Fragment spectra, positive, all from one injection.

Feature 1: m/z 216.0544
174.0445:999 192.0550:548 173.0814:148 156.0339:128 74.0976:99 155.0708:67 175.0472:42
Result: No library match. No formula scored well. Small ions: 155.0708 C8H11O3+. Eluted at 729 s.

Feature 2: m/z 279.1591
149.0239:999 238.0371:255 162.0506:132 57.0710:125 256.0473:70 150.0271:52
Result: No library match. No formula scored well. Eluted at 724 s.

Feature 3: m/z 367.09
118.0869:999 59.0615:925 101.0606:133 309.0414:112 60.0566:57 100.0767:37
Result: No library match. No formula scored well. Small ions: 118.0869 C5H12NO2+, 101.0606 C5H9O2+. Eluted at 723 s.

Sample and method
Mass spectrometer: Q Exactive
Preparation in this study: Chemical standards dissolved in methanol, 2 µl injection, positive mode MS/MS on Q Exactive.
Run type: standard
Material: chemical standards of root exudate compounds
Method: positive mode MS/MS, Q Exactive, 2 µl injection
Extract: methanol
Study: Library of exudate compounds
